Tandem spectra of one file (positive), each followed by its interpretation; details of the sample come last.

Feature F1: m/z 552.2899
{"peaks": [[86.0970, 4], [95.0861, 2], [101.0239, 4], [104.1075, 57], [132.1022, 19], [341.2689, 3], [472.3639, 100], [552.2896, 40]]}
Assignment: By mass alone: 132.1022 C6H14NO2+, 104.1075 C5H14NO+. Commonly read as 104.1075 (choline), though other structures fit. Formula: undetermined. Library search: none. RT 643 s.

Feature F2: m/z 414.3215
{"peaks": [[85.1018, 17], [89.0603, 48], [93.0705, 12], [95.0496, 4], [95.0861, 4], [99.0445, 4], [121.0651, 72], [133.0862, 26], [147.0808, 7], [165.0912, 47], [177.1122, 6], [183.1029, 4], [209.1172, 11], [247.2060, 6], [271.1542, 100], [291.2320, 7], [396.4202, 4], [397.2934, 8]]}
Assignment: Likely formula C23H40O5 ([M+NH4]+, ion C23H44NO5+). RT 642 s.
Chance of each structure for C23H40O5 [M+NH4]+: CCCCCCC(C)(C)c1ccc(OCCOCCOCCOCCO)cc1: 0.30; not listed: 0.70

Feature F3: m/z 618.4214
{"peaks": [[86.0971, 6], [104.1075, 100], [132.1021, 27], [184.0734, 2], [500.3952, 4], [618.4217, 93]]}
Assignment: By mass alone: 132.1021 C6H14NO2+, 104.1075 C5H14NO+, 86.0971 C5H12N+. Commonly read as 104.1075 (choline), though other structures fit. Candidate ion formulas, none certain: C32H60NO10+, score 0.80. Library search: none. RT 642 s.

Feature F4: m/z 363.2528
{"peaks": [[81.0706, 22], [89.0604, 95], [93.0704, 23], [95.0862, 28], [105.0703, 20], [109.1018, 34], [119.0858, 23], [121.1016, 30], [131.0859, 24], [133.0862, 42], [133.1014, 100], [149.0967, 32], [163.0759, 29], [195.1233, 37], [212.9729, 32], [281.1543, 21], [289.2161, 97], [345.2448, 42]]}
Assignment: Neutral losses: H2O to 345.2448. Likely formula C22H34O4 ([M+H]+, ion C22H35O4+). RT 648 s.

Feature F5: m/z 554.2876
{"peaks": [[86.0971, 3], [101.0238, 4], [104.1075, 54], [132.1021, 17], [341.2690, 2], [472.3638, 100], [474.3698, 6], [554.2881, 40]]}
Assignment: By mass alone: 132.1021 C6H14NO2+, 104.1075 C5H14NO+. Commonly read as 104.1075 (choline), though other structures fit. Formula: undetermined. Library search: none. RT 643 s.

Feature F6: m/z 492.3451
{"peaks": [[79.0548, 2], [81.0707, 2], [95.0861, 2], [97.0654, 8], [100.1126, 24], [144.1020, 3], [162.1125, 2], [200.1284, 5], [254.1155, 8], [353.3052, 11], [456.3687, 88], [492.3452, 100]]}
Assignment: By mass alone: 100.1126 C6H14N+, 97.0654 C6H9O+. Formula: undetermined. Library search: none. RT 647 s.

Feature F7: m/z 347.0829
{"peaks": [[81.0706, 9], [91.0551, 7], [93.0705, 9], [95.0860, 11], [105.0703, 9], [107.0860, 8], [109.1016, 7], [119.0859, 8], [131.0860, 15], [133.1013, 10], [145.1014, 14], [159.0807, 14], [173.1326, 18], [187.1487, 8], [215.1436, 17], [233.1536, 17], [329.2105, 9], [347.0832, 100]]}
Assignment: By mass alone: 131.0860 C10H11+, 95.0860 C7H11+, 81.0706 C6H9+. Formula: undetermined. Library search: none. RT 644 s.

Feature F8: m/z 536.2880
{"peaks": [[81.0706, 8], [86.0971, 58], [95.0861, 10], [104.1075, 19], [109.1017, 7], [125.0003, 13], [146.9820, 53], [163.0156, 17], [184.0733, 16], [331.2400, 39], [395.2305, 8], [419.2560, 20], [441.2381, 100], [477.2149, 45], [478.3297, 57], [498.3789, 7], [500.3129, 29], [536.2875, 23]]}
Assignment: Neutral losses: HCl to 500.3129. By mass alone: 104.1075 C5H14NO+, 95.0861 C7H11+, 86.0971 C5H12N+. Commonly read as 104.1075 (choline), though other structures fit. Formula: undetermined. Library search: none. RT 643 s.

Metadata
Source given for the study: environmental samples
Instrument: Q Exactive
Preparation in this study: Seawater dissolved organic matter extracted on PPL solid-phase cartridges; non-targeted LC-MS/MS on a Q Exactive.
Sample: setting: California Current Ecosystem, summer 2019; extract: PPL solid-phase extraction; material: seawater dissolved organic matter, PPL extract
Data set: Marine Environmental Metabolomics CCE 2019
